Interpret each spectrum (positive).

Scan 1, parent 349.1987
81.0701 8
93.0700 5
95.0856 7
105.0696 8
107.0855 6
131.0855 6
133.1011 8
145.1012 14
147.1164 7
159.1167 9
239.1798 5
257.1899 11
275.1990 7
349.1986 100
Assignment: Ion formula probably C18H30NaO5+. Another ion of the same compound would help confirm this. RT = 268 s.
Assigned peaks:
  m/z 349.1986 C18H30NaO5+ (precursor)
  m/z 275.1990 C16H28NaO2+ (loss of C2H2O3)
  m/z 257.1899 C18H25O+ (loss of H5NaO4)
  m/z 159.1167 C12H15+
  m/z 147.1164 C11H15+
  m/z 145.1012 C11H13+
  m/z 133.1011 C10H13+
  m/z 131.0855 C10H11+
  m/z 107.0855 C8H11+
  m/z 105.0696 C8H9+
  m/z 95.0856 C7H11+
  m/z 93.0700 C7H9+
  m/z 81.0701 C6H9+

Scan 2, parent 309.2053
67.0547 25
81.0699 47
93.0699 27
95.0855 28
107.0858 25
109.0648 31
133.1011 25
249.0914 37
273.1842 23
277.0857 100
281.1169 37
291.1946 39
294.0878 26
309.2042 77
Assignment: Ion formula C18H29O4+; adduct and structure open. RT = 268 s.
Assigned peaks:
  m/z 309.2042 C18H29O4+ (precursor)
  m/z 291.1946 C18H27O3+ (loss of H2O)
  m/z 273.1842 C18H25O2+ (loss of 2 H2O)
  m/z 133.1011 C10H13+
  m/z 109.0648 C7H9O+
  m/z 107.0858 C8H11+
  m/z 95.0855 C7H11+
  m/z 93.0699 C7H9+
  m/z 81.0699 C6H9+
  m/z 67.0547 C5H7+

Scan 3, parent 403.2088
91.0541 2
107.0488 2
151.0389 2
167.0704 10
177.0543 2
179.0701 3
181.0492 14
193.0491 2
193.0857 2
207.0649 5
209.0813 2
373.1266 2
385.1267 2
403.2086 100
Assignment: Ion formula probably C21H32NaO6+. Another ion of the same compound would help confirm this. RT = 281 s.
Assigned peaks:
  m/z 403.2086 C21H32NaO6+ (precursor)
  m/z 209.0813 C11H13O4+
  m/z 207.0649 C11H11O4+
  m/z 193.0857 C11H13O3+
  m/z 193.0491 C10H9O4+
  m/z 181.0492 C9H9O4+
  m/z 179.0701 C10H11O3+
  m/z 177.0543 C10H9O3+
  m/z 167.0704 C9H11O3+
  m/z 151.0389 C8H7O3+
  m/z 107.0488 C7H7O+
  m/z 91.0541 C7H7+

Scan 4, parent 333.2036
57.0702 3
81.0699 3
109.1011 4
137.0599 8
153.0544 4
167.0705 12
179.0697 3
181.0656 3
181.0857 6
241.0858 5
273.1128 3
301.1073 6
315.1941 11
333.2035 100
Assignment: Ion formula probably C18H30NaO4+. RT = 286 s.
Assigned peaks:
  m/z 333.2035 C18H30NaO4+ (precursor)
  m/z 181.0857 C10H13O3+
  m/z 179.0697 C10H11O3+
  m/z 167.0705 C9H11O3+
  m/z 153.0544 C8H9O3+
  m/z 137.0599 C8H9O2+
  m/z 109.1011 C8H13+
  m/z 81.0699 C6H9+
  m/z 57.0702 C4H9+

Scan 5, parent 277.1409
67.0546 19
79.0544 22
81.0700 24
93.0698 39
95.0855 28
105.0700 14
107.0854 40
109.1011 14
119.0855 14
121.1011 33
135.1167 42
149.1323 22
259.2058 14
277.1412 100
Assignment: Likely formula C14H22O4 ([M+Na]+, ion C14H22NaO4+). RT = 289 s.
Assigned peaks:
  m/z 277.1412 C14H22NaO4+ (precursor)
  m/z 149.1323 C11H17+
  m/z 135.1167 C10H15+
  m/z 121.1011 C9H13+
  m/z 119.0855 C9H11+
  m/z 109.1011 C8H13+
  m/z 107.0854 C8H11+
  m/z 105.0700 C8H9+
  m/z 95.0855 C7H11+
  m/z 93.0698 C7H9+
  m/z 81.0700 C6H9+
  m/z 79.0544 C6H7+
  m/z 67.0546 C5H7+

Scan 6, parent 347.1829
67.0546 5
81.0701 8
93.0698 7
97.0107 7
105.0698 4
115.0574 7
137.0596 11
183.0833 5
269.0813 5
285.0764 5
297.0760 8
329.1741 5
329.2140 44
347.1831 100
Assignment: Ion formula C18H28NaO5+; adduct and structure open. Another ion of the same compound would help confirm this. RT = 291 s

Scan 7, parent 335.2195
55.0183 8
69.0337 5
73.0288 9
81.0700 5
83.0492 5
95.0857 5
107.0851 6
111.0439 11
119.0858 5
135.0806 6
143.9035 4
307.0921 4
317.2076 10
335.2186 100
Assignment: Likely formula C18H32O4 ([M+Na]+, ion C18H32NaO4+). A better scan would help confirm this. RT = 295 s.
Assigned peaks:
  m/z 335.2186 C18H32NaO4+ (precursor)
  m/z 317.2076 C18H30NaO3+ (loss of H2O)
  m/z 135.0806 C9H11O+
  m/z 119.0858 C9H11+
  m/z 111.0439 C6H7O2+
  m/z 107.0851 C8H11+
  m/z 95.0857 C7H11+
  m/z 83.0492 C5H7O+
  m/z 81.0700 C6H9+
  m/z 73.0288 C3H5O2+
  m/z 69.0337 C4H5O+
  m/z 55.0183 C3H3O+

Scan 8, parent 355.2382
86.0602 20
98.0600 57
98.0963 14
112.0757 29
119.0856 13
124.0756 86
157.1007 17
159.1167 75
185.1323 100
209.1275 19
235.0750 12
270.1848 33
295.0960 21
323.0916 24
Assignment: Ion formula probably C22H31N2O2+. RT = 297 s.
Assigned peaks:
  m/z 270.1848 C18H24NO+ (loss of C4H7NO)
  m/z 209.1275 C11H17N2O2+
  m/z 185.1323 C14H17+
  m/z 159.1167 C12H15+
  m/z 157.1007 C12H13+
  m/z 124.0756 C7H10NO+
  m/z 119.0856 C9H11+
  m/z 112.0757 C6H10NO+
  m/z 98.0963 C6H12N+
  m/z 98.0600 C5H8NO+
  m/z 86.0602 C4H8NO+

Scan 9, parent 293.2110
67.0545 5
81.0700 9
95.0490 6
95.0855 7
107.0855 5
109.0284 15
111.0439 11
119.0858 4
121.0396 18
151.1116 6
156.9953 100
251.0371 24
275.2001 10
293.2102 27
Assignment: Ion formula C18H29O3+; adduct and structure open. Some main peaks are unassigned, so the spectrum may be mixed. RT = 302 s

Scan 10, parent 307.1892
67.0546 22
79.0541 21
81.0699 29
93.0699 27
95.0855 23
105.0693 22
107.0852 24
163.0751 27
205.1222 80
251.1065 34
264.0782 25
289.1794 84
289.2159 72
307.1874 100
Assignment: Neutral losses: H2O to 289.1794. Low-mass fragments fit 107.0852 C8H11+, 105.0693 C8H9+, 95.0855 C7H11+, 93.0699 C7H9+, 81.0699 C6H9+, 79.0541 C6H7+, 67.0546 C5H7+. RT = 304 s

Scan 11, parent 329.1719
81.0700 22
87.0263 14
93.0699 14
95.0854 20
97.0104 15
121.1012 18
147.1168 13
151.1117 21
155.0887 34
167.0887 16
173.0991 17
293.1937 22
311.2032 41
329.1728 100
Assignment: Ion formula probably C18H26NaO4+. A better scan would help confirm this. RT = 312 s.
Assigned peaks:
  m/z 329.1728 C18H26NaO4+ (precursor)
  m/z 151.1117 C10H15O+
  m/z 147.1168 C11H15+
  m/z 121.1012 C9H13+
  m/z 95.0854 C7H11+
  m/z 93.0699 C7H9+
  m/z 81.0700 C6H9+

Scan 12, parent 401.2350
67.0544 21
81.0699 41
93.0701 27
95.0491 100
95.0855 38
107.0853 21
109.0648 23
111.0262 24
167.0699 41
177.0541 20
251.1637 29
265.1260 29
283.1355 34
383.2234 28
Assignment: Ranked ion formulas (unconfirmed): C21H37O5S+ (score 0.86, explains 86%). Under C21H37O5S+: peaks explained: 283.1355 C15H23O3S+, 251.1637 C15H23O3+, 177.0541 C10H9O3+, 167.0699 C9H11O3+, 111.0262 C6H7S+, 109.0648 C7H9O+, 107.0853 C8H11+, 95.0855 C7H11+, 95.0491 C6H7O+, 93.0701 C7H9+, 81.0699 C6H9+, 67.0544 C5H7+. Neutral losses: H2O to 383.2234. RT = 314 s

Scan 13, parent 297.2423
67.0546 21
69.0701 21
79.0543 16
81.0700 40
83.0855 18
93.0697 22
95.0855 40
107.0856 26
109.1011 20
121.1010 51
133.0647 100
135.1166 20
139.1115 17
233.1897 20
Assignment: Ion formula C18H33O3+; adduct and structure open. A better scan would help confirm this. RT = 315 s.
Assigned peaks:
  m/z 233.1897 C16H25O+ (loss of C2H8O2)
  m/z 139.1115 C9H15O+
  m/z 135.1166 C10H15+
  m/z 133.0647 C9H9O+
  m/z 121.1010 C9H13+
  m/z 109.1011 C8H13+
  m/z 107.0856 C8H11+
  m/z 95.0855 C7H11+
  m/z 93.0697 C7H9+
  m/z 83.0855 C6H11+
  m/z 81.0700 C6H9+
  m/z 79.0543 C6H7+
  m/z 69.0701 C5H9+
  m/z 67.0546 C5H7+

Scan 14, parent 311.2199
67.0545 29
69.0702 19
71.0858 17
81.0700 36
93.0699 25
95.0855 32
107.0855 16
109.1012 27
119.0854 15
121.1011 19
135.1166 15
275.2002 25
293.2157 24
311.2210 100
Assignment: Low-mass fragments fit 135.1166 C10H15+, 121.1011 C9H13+, 119.0854 C9H11+, 109.1012 C8H13+, 107.0855 C8H11+, 95.0855 C7H11+, 93.0699 C7H9+, 81.0700 C6H9+, 71.0858 C5H11+, 69.0702 C5H9+, 67.0545 C5H7+. RT = 316 s

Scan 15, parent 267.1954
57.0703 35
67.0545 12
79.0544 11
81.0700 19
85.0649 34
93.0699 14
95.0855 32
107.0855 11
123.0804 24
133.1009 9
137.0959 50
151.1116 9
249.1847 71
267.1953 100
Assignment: Likely formula C16H26O3 ([M+H]+, ion C16H27O3+). RT = 316 s.
Assigned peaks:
  m/z 267.1953 C16H27O3+ (precursor)
  m/z 249.1847 C16H25O2+ (loss of H2O)
  m/z 151.1116 C10H15O+
  m/z 137.0959 C9H13O+
  m/z 133.1009 C10H13+
  m/z 123.0804 C8H11O+
  m/z 107.0855 C8H11+
  m/z 95.0855 C7H11+
  m/z 93.0699 C7H9+
  m/z 85.0649 C5H9O+
  m/z 81.0700 C6H9+
  m/z 79.0544 C6H7+
  m/z 67.0545 C5H7+
  m/z 57.0703 C4H9+
Candidates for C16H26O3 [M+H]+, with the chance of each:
  9-(5-propylfuran-2-yl)nonanoic acid, CCCc1ccc(CCCCCCCCC(=O)O)o1, p=18%
  5-Butyl-2-furanoctanoic acid, CCCCc1ccc(CCCCCCCC(=O)O)o1, p=13%
  not listed, p=69%

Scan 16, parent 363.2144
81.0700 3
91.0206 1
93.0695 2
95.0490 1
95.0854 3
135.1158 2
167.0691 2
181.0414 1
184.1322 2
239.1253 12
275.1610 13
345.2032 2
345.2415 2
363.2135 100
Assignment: Ion formula probably C19H32NaO5+. RT = 319 s.
Assigned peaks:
  m/z 363.2135 C19H32NaO5+ (precursor)
  m/z 345.2032 C19H30NaO4+ (loss of H2O)
  m/z 275.1610 C15H24NaO3+ (loss of C4H8O2)
  m/z 239.1253 C11H20NaO4+
  m/z 135.1158 C10H15+
  m/z 95.0854 C7H11+
  m/z 95.0490 C6H7O+
  m/z 93.0695 C7H9+
  m/z 81.0700 C6H9+
Candidates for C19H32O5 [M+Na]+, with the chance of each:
  CCCC(=O)OCC1(CO)CC(=CCC(C(C)C)C(C)C)C(=O)O1, p=23%
  not listed, p=77%

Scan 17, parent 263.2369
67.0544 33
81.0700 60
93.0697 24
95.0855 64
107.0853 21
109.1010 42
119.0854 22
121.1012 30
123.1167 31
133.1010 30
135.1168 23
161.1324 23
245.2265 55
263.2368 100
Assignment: Ion formula C18H31O+; adduct and structure open. Likely class: Fatty Acyls. RT = 324 s.
Assigned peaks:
  m/z 263.2368 C18H31O+ (precursor)
  m/z 245.2265 C18H29+ (loss of H2O)
  m/z 161.1324 C12H17+
  m/z 135.1168 C10H15+
  m/z 133.1010 C10H13+
  m/z 123.1167 C9H15+
  m/z 121.1012 C9H13+
  m/z 119.0854 C9H11+
  m/z 109.1010 C8H13+
  m/z 107.0853 C8H11+
  m/z 95.0855 C7H11+
  m/z 93.0697 C7H9+
  m/z 81.0700 C6H9+
  m/z 67.0544 C5H7+

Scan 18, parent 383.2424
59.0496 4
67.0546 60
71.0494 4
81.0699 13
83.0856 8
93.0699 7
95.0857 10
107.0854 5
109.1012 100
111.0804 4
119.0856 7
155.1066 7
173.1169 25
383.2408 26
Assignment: Likely formula C21H34O6 ([M+H]+, ion C21H35O6+). A better scan would help confirm this. RT = 328 s.
Assigned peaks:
  m/z 383.2408 C21H35O6+ (precursor)
  m/z 173.1169 C9H17O3+
  m/z 155.1066 C9H15O2+
  m/z 119.0856 C9H11+
  m/z 111.0804 C7H11O+
  m/z 109.1012 C8H13+
  m/z 107.0854 C8H11+
  m/z 95.0857 C7H11+
  m/z 93.0699 C7H9+
  m/z 83.0856 C6H11+
  m/z 81.0699 C6H9+
  m/z 71.0494 C4H7O+
  m/z 67.0546 C5H7+
  m/z 59.0496 C3H7O+

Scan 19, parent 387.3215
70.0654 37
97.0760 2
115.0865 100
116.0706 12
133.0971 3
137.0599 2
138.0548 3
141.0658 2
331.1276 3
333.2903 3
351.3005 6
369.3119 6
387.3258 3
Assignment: [M+H]+ of C21H42N2O4; a weak lead is 3-hydroxyhexadecanoyl ornithine, CCCCCCCCCCCCCC(O)CC(=O)NC(CCCN)C(=O)O or something close to it. Likely class: Carboxylic acids and derivatives. RT = 329 s.
Assigned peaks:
  m/z 387.3258 C21H43N2O4+ (precursor)
  m/z 369.3119 C21H41N2O3+ (loss of H2O)
  m/z 351.3005 C21H39N2O2+ (loss of 2 H2O)
  m/z 116.0706 C5H10NO2+
  m/z 115.0865 C5H11N2O+
  m/z 70.0654 C4H8N+
Candidates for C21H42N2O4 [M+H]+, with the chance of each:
  3-hydroxyhexadecanoyl ornithine, CCCCCCCCCCCCCC(O)CC(=O)NC(CCCN)C(=O)O, p=55%
  not listed, p=45%

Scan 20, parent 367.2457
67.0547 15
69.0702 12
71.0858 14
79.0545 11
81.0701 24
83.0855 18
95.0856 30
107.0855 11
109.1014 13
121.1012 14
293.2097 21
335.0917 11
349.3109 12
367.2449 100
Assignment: Ion formula probably C19H36NaO5+. Another ion of the same compound would help confirm this. RT = 336 s.
Assigned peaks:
  m/z 367.2449 C19H36NaO5+ (precursor)
  m/z 121.1012 C9H13+
  m/z 109.1014 C8H13+
  m/z 107.0855 C8H11+
  m/z 95.0856 C7H11+
  m/z 83.0855 C6H11+
  m/z 81.0701 C6H9+
  m/z 79.0545 C6H7+
  m/z 71.0858 C5H11+
  m/z 69.0702 C5H9+
  m/z 67.0547 C5H7+

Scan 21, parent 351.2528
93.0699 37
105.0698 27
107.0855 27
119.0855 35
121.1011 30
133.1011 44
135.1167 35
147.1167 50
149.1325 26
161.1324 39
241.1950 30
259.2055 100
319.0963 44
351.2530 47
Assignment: Likely formula C21H34O4 ([M+H]+, ion C21H35O4+). RT = 337 s.
Assigned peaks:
  m/z 351.2530 C21H35O4+ (precursor)
  m/z 259.2055 C18H27O+ (loss of C3H8O3)
  m/z 241.1950 C18H25+
  m/z 161.1324 C12H17+
  m/z 149.1325 C11H17+
  m/z 147.1167 C11H15+
  m/z 135.1167 C10H15+
  m/z 133.1011 C10H13+
  m/z 121.1011 C9H13+
  m/z 119.0855 C9H11+
  m/z 107.0855 C8H11+
  m/z 105.0698 C8H9+
  m/z 93.0699 C7H9+

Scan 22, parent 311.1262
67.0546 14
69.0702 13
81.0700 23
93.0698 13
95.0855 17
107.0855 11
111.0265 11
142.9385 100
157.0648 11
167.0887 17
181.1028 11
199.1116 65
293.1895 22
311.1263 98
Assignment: Low-mass fragments fit 107.0855 C8H11+, 95.0855 C7H11+, 93.0698 C7H9+, 81.0700 C6H9+, 69.0702 C5H9+, 67.0546 C5H7+. RT = 339 s

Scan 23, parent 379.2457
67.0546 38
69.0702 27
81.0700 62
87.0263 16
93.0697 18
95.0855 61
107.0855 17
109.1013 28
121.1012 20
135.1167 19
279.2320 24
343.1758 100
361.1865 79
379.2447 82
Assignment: Ion formula probably C20H36NaO5+. Another ion of the same compound would help confirm this. RT = 342 s.
Assigned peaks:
  m/z 379.2447 C20H36NaO5+ (precursor)
  m/z 279.2320 C18H31O2+
  m/z 135.1167 C10H15+
  m/z 121.1012 C9H13+
  m/z 109.1013 C8H13+
  m/z 107.0855 C8H11+
  m/z 95.0855 C7H11+
  m/z 93.0697 C7H9+
  m/z 81.0700 C6H9+
  m/z 69.0702 C5H9+
  m/z 67.0546 C5H7+

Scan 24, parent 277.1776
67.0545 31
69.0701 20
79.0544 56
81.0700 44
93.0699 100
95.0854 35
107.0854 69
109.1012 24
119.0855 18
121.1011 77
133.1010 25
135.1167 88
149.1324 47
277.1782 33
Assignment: Ion formula probably C15H26NaO3+. RT = 347 s.
Assigned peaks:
  m/z 277.1782 C15H26NaO3+ (precursor)
  m/z 149.1324 C11H17+
  m/z 135.1167 C10H15+
  m/z 133.1010 C10H13+
  m/z 121.1011 C9H13+
  m/z 119.0855 C9H11+
  m/z 109.1012 C8H13+
  m/z 107.0854 C8H11+
  m/z 95.0854 C7H11+
  m/z 93.0699 C7H9+
  m/z 81.0700 C6H9+
  m/z 79.0544 C6H7+
  m/z 69.0701 C5H9+
  m/z 67.0545 C5H7+

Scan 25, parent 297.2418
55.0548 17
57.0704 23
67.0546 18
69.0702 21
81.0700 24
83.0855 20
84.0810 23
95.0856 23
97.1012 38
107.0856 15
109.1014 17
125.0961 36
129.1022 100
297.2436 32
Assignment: Low-mass fragments fit 125.0961 C8H13O+, 109.1014 C8H13+, 107.0856 C8H11+, 97.1012 C7H13+, 95.0856 C7H11+, 84.0810 C5H10N+, 83.0855 C6H11+, 81.0700 C6H9+, 69.0702 C5H9+, 67.0546 C5H7+. RT = 347 s

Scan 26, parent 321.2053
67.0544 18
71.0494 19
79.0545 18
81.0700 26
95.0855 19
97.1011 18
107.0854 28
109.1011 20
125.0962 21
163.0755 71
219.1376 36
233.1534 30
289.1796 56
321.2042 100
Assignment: A weak lead: FA 18:5;O2 methyl ester, C19H28O4, [M+H]+. RT = 349 s.
Assigned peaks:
  m/z 321.2042 C19H29O4+ (precursor)
  m/z 289.1796 C18H25O3+ (loss of CH4O)
  m/z 233.1534 C15H21O2+ (loss of C4H8O2)
  m/z 219.1376 C14H19O2+
  m/z 163.0755 C10H11O2+
  m/z 125.0962 C8H13O+
  m/z 109.1011 C8H13+
  m/z 107.0854 C8H11+
  m/z 97.1011 C7H13+
  m/z 95.0855 C7H11+
  m/z 81.0700 C6H9+
  m/z 79.0545 C6H7+
  m/z 71.0494 C4H7O+
  m/z 67.0544 C5H7+

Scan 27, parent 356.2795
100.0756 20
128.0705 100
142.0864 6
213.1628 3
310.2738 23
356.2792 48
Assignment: Likely 1-(3-dodecoxy-3-oxopropyl)pyrrolidine-2-carboxylic acid, CCCCCCCCCCCCOC(=O)CCN1CCCC1C(=O)O or a close isomer (C20H37NO4, [M+H]+). Likely class: Carboxylic acids and derivatives. RT = 354 s.
Assigned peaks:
  m/z 356.2792 C20H38NO4+ (precursor)
  m/z 310.2738 C19H36NO2+ (loss of CH2O2)
  m/z 142.0864 C7H12NO2+
  m/z 128.0705 C6H10NO2+
  m/z 100.0756 C5H10NO+
Candidates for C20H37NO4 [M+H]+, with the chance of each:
  1-(3-dodecoxy-3-oxopropyl)pyrrolidine-2-carboxylic acid, CCCCCCCCCCCCOC(=O)CCN1CCCC1C(=O)O, p=72%
  not listed, p=28%

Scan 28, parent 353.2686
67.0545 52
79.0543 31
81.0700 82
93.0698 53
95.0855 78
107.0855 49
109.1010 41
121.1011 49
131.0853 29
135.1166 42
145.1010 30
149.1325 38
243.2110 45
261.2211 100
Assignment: A weak lead: MG 18:3, C21H36O4, [M+H]+. RT = 356 s.
Assigned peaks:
  m/z 261.2211 C18H29O+ (loss of C3H8O3)
  m/z 243.2110 C18H27+
  m/z 149.1325 C11H17+
  m/z 145.1010 C11H13+
  m/z 135.1166 C10H15+
  m/z 131.0853 C10H11+
  m/z 121.1011 C9H13+
  m/z 109.1010 C8H13+
  m/z 107.0855 C8H11+
  m/z 95.0855 C7H11+
  m/z 93.0698 C7H9+
  m/z 81.0700 C6H9+
  m/z 79.0543 C6H7+
  m/z 67.0545 C5H7+

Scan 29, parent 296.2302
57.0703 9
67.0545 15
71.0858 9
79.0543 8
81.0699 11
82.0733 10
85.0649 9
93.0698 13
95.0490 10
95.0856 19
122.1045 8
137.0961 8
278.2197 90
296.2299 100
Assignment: Ion formula C18H31O3+; adduct and structure open. What was isolated is the M+1 isotope of that ion. RT = 357 s

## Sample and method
Source given for the study: environmental samples
Instrument: Q Exactive
Sample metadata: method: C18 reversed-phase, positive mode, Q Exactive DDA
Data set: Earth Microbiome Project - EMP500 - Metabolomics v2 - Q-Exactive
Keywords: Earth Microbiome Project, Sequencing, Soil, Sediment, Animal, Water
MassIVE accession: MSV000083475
